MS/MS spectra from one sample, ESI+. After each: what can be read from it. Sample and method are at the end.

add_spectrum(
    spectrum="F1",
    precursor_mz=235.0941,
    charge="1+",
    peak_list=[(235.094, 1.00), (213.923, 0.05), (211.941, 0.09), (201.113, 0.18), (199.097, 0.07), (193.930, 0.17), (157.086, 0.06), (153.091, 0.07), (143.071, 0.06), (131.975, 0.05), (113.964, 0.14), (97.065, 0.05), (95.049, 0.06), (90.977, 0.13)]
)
Fragments with one fitting formula: 157.086 C8H13O3+, 153.091 C9H13O2+, 143.071 C7H11O3+, 97.065 C6H9O+, 95.049 C6H7O+. RT 2.0 min.

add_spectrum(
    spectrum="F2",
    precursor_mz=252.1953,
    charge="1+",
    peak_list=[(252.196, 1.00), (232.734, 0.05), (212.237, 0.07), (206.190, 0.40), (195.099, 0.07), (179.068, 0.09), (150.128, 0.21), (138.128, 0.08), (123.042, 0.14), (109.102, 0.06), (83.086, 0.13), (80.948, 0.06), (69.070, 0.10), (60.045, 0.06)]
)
Best ion formula, uncertain: C15H26NO2+. RT 5.6 min.
Peaks: m/z 252.196 precursor; m/z 206.190 C14H24N+ (loss of CH2O2); m/z 150.128 C10H16N+; m/z 138.128 C9H16N+; m/z 109.102 C8H13+; m/z 83.086 C6H11+; m/z 69.070 C5H9+; m/z 60.045 C2H6NO+

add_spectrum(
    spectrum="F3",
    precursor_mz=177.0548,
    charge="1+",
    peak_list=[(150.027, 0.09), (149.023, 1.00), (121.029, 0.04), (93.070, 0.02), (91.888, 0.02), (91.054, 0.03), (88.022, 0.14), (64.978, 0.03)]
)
[M+H-H2O]+ of C10H10O4, probably Monoethyl phthalate, CCOC(=O)c1ccccc1C(=O)O. RT 4.4 min.
Peaks: m/z 149.023 C8H5O3+ (loss of C2H4); m/z 121.029 C7H5O2+ (piece *c1ccccc1C(=O)O)
Structure candidates for C10H10O4 [M+H-H2O]+, most likely first: 0.74 Monoethyl phthalate, CCOC(=O)c1ccccc1C(=O)O; 0.26 other

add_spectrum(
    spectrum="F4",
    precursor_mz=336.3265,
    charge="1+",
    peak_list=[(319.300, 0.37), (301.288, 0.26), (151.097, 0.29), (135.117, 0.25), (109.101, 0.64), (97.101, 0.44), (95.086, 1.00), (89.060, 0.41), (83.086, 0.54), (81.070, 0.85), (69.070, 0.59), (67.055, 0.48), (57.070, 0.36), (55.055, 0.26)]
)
A weak lead: FA 22:2 amide, C22H41NO, [M+H]+. RT 6.2 min.
Peaks: m/z 319.300 C22H39O+ (loss of NH3); m/z 301.288 C22H37+ (loss of H2O + NH3); m/z 135.117 C10H15+; m/z 109.101 C8H13+; m/z 97.101 C7H13+; m/z 95.086 C7H11+; m/z 83.086 C6H11+; m/z 81.070 C6H9+; m/z 69.070 C5H9+; m/z 67.055 C5H7+; m/z 57.070 C4H9+; m/z 55.055 C4H7+

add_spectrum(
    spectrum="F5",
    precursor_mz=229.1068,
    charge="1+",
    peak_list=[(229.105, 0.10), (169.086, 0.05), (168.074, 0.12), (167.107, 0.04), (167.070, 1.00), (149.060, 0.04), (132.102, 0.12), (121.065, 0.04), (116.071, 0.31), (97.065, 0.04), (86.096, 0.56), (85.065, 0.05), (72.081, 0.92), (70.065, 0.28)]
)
Fragments with one fitting formula: 167.070 C9H11O3+, 86.096 C5H12N+, 85.065 C5H9O+, 72.081 C4H10N+, 70.065 C4H8N+. Often a marker: 86.096 (leucine or isoleucine immonium), 70.065 (proline immonium); isomers are possible. RT 0.8 min.

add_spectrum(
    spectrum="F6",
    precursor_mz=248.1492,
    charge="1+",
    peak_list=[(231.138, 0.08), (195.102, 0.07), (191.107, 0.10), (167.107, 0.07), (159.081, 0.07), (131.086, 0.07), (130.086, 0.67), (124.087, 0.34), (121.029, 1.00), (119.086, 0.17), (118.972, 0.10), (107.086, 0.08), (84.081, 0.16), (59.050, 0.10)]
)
Ion formula C11H22NO5+; adduct and structure open. A better scan would help confirm this. RT 2.9 min.
Peaks: m/z 195.102 C11H15O3+ (loss of 2 H2O + NH3); m/z 167.107 C10H15O2+ (loss of CH7NO3); m/z 159.081 C11H11O+ (loss of H11NO4); m/z 131.086 C10H11+; m/z 121.029 C7H5O2+; m/z 119.086 C9H11+; m/z 107.086 C8H11+; m/z 59.050 C3H7O+

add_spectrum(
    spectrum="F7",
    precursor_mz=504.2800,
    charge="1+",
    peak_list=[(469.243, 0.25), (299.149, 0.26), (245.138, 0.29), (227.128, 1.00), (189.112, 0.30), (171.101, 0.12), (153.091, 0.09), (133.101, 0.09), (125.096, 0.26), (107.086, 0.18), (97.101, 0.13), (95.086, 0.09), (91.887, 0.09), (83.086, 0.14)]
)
Best ion formula, uncertain: C24H42NO10+. RT 4.2 min.
Peaks: m/z 469.243 C24H37O9+ (loss of H2O + NH3); m/z 299.149 C15H23O6+; m/z 245.138 C12H21O5+; m/z 227.128 C12H19O4+; m/z 189.112 C9H17O4+; m/z 171.101 C9H15O3+; m/z 153.091 C9H13O2+; m/z 133.101 C10H13+; m/z 125.096 C8H13O+; m/z 107.086 C8H11+; m/z 97.101 C7H13+; m/z 95.086 C7H11+; m/z 83.086 C6H11+

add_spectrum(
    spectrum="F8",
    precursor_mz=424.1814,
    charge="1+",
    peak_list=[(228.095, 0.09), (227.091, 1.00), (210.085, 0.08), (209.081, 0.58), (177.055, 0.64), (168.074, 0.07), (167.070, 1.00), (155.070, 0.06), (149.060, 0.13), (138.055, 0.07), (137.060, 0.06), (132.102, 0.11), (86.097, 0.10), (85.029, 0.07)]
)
[M+NH4]+ of C17H26O11; a weak lead is COc1cc(C(O)C(CO)OC2OC(CO)C(O)C(O)C2O)cc(OC)c1O or something close to it. RT 0.3 min.
Peaks: m/z 227.091 C11H15O5+; m/z 209.081 C11H13O4+; m/z 177.055 C10H9O3+; m/z 167.070 C9H11O3+; m/z 155.070 C8H11O3+; m/z 149.060 C9H9O2+; m/z 137.060 C8H9O2+; m/z 85.029 C4H5O2+
Structure candidates for C17H26O11 [M+NH4]+, most likely first: 0.15 COc1cc(C(O)C(O)CO)cc(OC)c1OC1OC(CO)C(O)C(O)C1O; 0.13 COc1cc(C(O)C(CO)OC2OC(CO)C(O)C(O)C2O)cc(OC)c1O; 0.12 COc1cc(C(OC2OC(CO)C(O)C(O)C2O)C(O)CO)cc(OC)c1O; 0.03 COc1cc(C(O)C(O)COC2OC(CO)C(O)C(O)C2O)cc(OC)c1O; 0.57 other

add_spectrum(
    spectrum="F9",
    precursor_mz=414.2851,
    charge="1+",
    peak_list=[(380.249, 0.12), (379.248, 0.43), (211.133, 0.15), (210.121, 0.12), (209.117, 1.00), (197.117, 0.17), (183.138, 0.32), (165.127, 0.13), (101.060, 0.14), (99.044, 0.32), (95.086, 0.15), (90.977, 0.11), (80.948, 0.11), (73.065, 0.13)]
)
Best ion formula, uncertain: C22H40NO6+. RT 4.3 min.
Peaks: m/z 379.248 C22H35O5+ (loss of H2O + NH3); m/z 211.133 C12H19O3+; m/z 209.117 C12H17O3+; m/z 197.117 C11H17O3+; m/z 183.138 C11H19O2+; m/z 165.127 C11H17O+; m/z 101.060 C5H9O2+; m/z 99.044 C5H7O2+; m/z 95.086 C7H11+; m/z 73.065 C4H9O+
